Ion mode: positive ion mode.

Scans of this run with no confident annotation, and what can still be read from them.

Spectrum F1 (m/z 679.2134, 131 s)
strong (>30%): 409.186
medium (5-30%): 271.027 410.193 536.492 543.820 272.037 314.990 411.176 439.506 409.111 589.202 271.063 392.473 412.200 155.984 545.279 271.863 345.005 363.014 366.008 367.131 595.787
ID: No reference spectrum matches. Formula candidates: C26H41N4O13P2+ (score 0.21, explains 74%).

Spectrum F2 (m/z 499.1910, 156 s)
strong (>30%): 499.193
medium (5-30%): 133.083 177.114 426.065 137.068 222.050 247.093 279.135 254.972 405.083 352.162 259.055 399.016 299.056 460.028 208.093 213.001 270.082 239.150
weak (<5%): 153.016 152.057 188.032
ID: Ion formula probably C25H32NaO9+. A better scan would help confirm this.

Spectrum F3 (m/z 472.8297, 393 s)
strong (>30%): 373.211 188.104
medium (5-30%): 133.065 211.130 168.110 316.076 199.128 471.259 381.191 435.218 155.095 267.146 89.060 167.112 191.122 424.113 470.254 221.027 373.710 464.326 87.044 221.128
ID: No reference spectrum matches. No confident formula. Low-mass fragments fit 89.060 C4H9O2+, 87.044 C4H7O2+. Possible markers: 89.060 (polyethylene glycol unit).

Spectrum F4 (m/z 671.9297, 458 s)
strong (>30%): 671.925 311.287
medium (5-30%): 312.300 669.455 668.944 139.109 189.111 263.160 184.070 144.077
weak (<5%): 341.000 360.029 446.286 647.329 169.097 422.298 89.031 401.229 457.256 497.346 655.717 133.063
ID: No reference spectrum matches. No confident formula. Low-mass fragments fit 169.097 C8H13N2O2+.

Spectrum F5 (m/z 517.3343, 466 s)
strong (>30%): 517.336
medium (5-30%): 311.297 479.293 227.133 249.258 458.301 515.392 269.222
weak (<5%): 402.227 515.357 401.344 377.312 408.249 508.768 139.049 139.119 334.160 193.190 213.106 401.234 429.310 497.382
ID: Ion formula probably C27H49O9+. A better scan would help confirm this.

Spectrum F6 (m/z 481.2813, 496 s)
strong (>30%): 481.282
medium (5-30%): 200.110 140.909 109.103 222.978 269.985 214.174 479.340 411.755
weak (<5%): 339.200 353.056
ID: Ion formula probably C28H43NaO3P+. This ion alone may not settle the call.

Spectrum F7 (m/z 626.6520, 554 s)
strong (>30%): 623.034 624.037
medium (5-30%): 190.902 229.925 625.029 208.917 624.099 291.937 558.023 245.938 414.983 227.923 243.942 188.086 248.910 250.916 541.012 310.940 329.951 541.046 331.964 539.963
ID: Likely inorganic or metal-containing ion.
